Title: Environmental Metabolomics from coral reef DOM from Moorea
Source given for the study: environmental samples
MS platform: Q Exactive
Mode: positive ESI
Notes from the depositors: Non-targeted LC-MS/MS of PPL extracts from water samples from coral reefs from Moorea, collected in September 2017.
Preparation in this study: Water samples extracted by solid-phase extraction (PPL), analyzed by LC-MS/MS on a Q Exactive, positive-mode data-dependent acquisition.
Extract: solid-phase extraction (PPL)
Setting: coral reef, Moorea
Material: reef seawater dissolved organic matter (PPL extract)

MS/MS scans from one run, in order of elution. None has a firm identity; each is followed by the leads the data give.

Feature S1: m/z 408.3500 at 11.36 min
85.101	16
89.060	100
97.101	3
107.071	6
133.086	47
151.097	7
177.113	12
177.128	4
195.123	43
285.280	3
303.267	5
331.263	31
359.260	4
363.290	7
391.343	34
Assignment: Fragments with one fitting formula: 151.097 C6H15O4+, 133.086 C6H13O3+, 107.071 C4H11O3+, 89.060 C4H9O2+, 85.101 C6H13+. Formula: undetermined. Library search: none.

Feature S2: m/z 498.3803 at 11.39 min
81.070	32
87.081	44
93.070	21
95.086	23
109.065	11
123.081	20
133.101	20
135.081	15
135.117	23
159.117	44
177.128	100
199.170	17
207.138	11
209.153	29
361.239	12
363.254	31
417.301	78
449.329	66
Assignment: Ion C28H52NO6+, likely [M+NH4]+ of C28H48O6; structure open. Confidence 0.90.
Peak formulas, by exact mass: 81.070 C6H9+ | 87.081 C5H11O+ | 93.070 C7H9+ | 95.086 C7H11+ | 109.065 C7H9O+ | 123.081 C8H11O+ | 133.101 C10H13+ | 135.081 C9H11O+ | 135.117 C10H15+ | 159.117 C12H15+ | 177.128 C12H17O+ | 199.170 C12H23O2+ | 207.138 C13H19O2+ | 209.153 C13H21O2+ | 417.301 C26H41O4+ loss of C2H11NO2

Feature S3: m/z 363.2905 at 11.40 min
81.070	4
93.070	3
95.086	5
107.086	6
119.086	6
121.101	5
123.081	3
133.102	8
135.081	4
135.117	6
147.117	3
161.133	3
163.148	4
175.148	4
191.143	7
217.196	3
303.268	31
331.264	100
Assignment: Ion C23H39O3+, likely [M+H]+ of C23H38O3; structure open. Confidence 0.90.
Peak formulas, by exact mass: 81.070 C6H9+ | 95.086 C7H11+ | 107.086 C8H11+ | 119.086 C9H11+ | 121.101 C9H13+ | 133.102 C10H13+ | 135.117 C10H15+ | 175.148 C13H19+ loss of C10H20O3 | 191.143 C13H19O+ loss of C10H20O2 | 303.268 C21H35O+ loss of C2H4O2 | 331.264 C22H35O2+ loss of CH4O

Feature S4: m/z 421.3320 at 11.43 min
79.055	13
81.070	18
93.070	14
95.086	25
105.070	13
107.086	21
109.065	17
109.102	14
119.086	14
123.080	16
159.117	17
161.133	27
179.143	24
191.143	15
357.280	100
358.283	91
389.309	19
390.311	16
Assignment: Ion C26H45O4+, likely [M+H]+ of C26H44O4; structure open. Confidence 0.80.
Peak formulas, by exact mass: 79.055 C6H7+ | 81.070 C6H9+ | 93.070 C7H9+ | 95.086 C7H11+ | 105.070 C8H9+ | 107.086 C8H11+ | 109.065 C7H9O+ | 109.102 C8H13+ | 119.086 C9H11+ | 123.080 C8H11O+ | 159.117 C12H15+ | 161.133 C12H17+ | 179.143 C12H19O+ | 191.143 C13H19O+ | 357.280 C24H37O2+ loss of C2H8O2

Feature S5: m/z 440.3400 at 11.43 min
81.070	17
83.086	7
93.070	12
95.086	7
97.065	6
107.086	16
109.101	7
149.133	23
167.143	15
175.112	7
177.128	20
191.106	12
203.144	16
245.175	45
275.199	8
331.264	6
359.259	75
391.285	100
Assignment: Fragments with one fitting formula: 167.143 C11H19O+, 149.133 C11H17+, 109.101 C8H13+, 107.086 C8H11+, 97.065 C6H9O+, 95.086 C7H11+, 93.070 C7H9+, 83.086 C6H11+, 81.070 C6H9+. Formula: undetermined. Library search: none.

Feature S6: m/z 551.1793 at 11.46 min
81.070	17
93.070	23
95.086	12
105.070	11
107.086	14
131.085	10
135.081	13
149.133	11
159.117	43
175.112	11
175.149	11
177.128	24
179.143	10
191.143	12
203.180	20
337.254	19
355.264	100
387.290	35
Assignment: Fragments with one fitting formula: 159.117 C12H15+, 149.133 C11H17+, 135.081 C9H11O+, 131.085 C10H11+, 107.086 C8H11+, 105.070 C8H9+, 95.086 C7H11+, 93.070 C7H9+, 81.070 C6H9+. Formula: undetermined. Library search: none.

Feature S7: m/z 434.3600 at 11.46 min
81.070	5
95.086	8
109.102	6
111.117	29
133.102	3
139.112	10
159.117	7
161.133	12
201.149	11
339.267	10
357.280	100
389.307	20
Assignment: Fragments with one fitting formula: 159.117 C12H15+, 139.112 C9H15O+, 111.117 C8H15+, 109.102 C8H13+, 95.086 C7H11+, 81.070 C6H9+. Formula: undetermined. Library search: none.

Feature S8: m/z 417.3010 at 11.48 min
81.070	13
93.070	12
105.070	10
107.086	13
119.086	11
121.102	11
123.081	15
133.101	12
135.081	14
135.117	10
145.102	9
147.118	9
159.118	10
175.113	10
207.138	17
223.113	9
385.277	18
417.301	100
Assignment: The ion is C26H41O4+. Confidence 1.00.
Peak formulas, by exact mass: 81.070 C6H9+ | 93.070 C7H9+ | 105.070 C8H9+ | 107.086 C8H11+ | 119.086 C9H11+ | 121.102 C9H13+ | 123.081 C8H11O+ | 133.101 C10H13+ | 135.081 C9H11O+ | 135.117 C10H15+ | 145.102 C11H13+ | 147.118 C11H15+ | 159.118 C12H15+ | 175.113 C12H15O+ | 207.138 C13H19O2+ | 417.301 C26H41O4+ precursor

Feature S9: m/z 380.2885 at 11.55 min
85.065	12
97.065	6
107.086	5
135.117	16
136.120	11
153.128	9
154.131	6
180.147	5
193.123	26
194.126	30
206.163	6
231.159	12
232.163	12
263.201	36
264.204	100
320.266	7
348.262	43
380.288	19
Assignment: The ion is C23H39O4+. The selected precursor is its M+1 isotope peak.

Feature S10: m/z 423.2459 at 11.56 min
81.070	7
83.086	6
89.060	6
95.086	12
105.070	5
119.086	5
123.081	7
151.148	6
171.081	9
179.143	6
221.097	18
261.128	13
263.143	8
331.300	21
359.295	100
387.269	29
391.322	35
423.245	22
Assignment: Precursor loses HCl to 387.269. Fragments with one fitting formula: 151.148 C11H19+, 123.081 C8H11O+, 105.070 C8H9+, 95.086 C7H11+, 89.060 C4H9O2+, 83.086 C6H11+, 81.070 C6H9+. Formula: undetermined. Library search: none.

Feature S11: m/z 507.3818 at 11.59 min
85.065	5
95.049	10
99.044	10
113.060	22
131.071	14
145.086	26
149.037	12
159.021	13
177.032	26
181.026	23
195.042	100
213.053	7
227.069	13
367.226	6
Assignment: Fragments with one fitting formula: 145.086 C7H13O3+, 131.071 C6H11O3+, 113.060 C6H9O2+, 99.044 C5H7O2+, 95.049 C6H7O+. Formula candidates: C27H56O6P+ (score 0.31, explains 98%). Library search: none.

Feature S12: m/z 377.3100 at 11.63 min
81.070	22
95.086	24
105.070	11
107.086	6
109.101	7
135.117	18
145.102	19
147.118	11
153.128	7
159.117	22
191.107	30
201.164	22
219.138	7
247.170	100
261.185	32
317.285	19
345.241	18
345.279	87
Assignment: Fragments with one fitting formula: 159.117 C12H15+, 153.128 C10H17O+, 145.102 C11H13+, 135.117 C10H15+, 109.101 C8H13+, 107.086 C8H11+, 105.070 C8H9+, 95.086 C7H11+, 81.070 C6H9+. Formula: undetermined. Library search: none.

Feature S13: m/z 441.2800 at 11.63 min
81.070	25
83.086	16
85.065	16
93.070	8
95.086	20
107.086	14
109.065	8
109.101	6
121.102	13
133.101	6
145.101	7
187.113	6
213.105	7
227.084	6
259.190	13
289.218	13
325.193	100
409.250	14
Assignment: Fragments with one fitting formula: 145.101 C11H13+, 133.101 C10H13+, 121.102 C9H13+, 109.101 C8H13+, 109.065 C7H9O+, 107.086 C8H11+, 95.086 C7H11+, 93.070 C7H9+, 85.065 C5H9O+, 83.086 C6H11+, 81.070 C6H9+. Formula: undetermined. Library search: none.

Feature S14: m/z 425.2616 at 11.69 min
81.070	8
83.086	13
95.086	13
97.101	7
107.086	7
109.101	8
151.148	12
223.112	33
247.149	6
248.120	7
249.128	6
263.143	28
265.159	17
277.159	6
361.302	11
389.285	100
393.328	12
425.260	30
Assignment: Precursor loses HCl to 389.285. Fragments with one fitting formula: 151.148 C11H19+, 109.101 C8H13+, 107.086 C8H11+, 97.101 C7H13+, 95.086 C7H11+, 83.086 C6H11+, 81.070 C6H9+. Formula candidates: C28H38ClO+ (score 0.19, explains 90%). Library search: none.

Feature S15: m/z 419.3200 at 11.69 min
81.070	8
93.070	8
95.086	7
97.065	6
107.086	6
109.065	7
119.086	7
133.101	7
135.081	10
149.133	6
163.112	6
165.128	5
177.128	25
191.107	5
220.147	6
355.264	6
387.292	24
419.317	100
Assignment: Fragments with one fitting formula: 165.128 C11H17O+, 163.112 C11H15O+, 149.133 C11H17+, 135.081 C9H11O+, 133.101 C10H13+, 119.086 C9H11+, 109.065 C7H9O+, 107.086 C8H11+, 97.065 C6H9O+, 95.086 C7H11+, 93.070 C7H9+, 81.070 C6H9+. Formula: undetermined. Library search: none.

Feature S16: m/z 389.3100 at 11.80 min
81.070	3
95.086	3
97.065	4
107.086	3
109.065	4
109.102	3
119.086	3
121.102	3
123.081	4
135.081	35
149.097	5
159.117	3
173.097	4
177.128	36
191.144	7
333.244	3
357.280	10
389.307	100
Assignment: Fragments with one fitting formula: 159.117 C12H15+, 149.097 C10H13O+, 135.081 C9H11O+, 123.081 C8H11O+, 121.102 C9H13+, 119.086 C9H11+, 109.102 C8H13+, 109.065 C7H9O+, 107.086 C8H11+, 97.065 C6H9O+, 95.086 C7H11+, 81.070 C6H9+. Formula: undetermined. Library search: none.

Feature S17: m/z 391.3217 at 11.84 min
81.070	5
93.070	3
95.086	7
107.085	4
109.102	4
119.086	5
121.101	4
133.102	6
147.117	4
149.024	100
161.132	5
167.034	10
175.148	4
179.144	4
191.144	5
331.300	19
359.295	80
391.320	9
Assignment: The ion is C25H43O3+.

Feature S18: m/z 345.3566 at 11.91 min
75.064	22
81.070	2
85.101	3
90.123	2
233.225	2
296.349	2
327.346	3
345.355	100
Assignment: Precursor loses H2O to 327.346. Fragments with one fitting formula: 85.101 C6H13+, 81.070 C6H9+. Formula: undetermined. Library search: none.

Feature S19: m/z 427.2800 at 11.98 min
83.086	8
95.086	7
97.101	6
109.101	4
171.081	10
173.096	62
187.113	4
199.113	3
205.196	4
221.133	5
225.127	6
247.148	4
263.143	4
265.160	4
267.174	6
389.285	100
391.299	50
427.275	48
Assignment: Fragments with one fitting formula: 97.101 C7H13+, 95.086 C7H11+, 83.086 C6H11+. Formula: undetermined. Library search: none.

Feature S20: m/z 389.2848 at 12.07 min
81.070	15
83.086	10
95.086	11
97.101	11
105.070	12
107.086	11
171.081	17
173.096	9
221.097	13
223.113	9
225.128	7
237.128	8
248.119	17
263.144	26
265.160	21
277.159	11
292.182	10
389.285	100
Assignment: Fragments with one fitting formula: 107.086 C8H11+, 105.070 C8H9+, 97.101 C7H13+, 95.086 C7H11+, 83.086 C6H11+, 81.070 C6H9+. Formula: undetermined. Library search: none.

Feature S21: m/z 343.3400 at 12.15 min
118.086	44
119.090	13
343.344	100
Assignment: The ion is C21H44NO2+. The selected precursor is its M+1 isotope peak. Confidence 0.95.

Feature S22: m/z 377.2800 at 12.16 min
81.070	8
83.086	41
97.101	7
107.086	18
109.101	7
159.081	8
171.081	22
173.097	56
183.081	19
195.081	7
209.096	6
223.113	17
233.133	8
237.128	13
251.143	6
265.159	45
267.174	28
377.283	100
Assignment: Fragments with one fitting formula: 109.101 C8H13+, 107.086 C8H11+, 97.101 C7H13+, 83.086 C6H11+, 81.070 C6H9+. Formula: undetermined. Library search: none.

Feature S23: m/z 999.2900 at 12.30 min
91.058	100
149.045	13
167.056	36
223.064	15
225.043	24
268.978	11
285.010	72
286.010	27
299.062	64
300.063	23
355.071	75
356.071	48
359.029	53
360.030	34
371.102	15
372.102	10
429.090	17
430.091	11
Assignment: Reads as siloxane background ion. Confidence 0.95.

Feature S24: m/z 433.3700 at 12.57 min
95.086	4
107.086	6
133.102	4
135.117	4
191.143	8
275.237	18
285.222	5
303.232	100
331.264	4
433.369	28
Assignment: Ion formula probably C28H49O3+. Possibly formed in the source. Confidence 0.66.
Peak formulas, by exact mass: 95.086 C7H11+ | 107.086 C8H11+ | 191.143 C13H19O+ | 275.237 C19H31O+ loss of C9H18O2 | 303.232 C20H31O2+ loss of C8H18O | 331.264 C22H35O2+ loss of C6H14O | 433.369 C28H49O3+ precursor

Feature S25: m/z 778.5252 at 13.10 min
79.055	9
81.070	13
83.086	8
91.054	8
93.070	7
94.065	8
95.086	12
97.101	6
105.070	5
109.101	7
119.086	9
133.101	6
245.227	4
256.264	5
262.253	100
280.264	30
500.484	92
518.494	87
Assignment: Fragments with one fitting formula: 133.101 C10H13+, 119.086 C9H11+, 109.101 C8H13+, 97.101 C7H13+, 95.086 C7H11+, 94.065 C6H8N+, 93.070 C7H9+, 91.054 C7H7+, 83.086 C6H11+, 81.070 C6H9+, 79.055 C6H7+. Formula: undetermined. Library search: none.
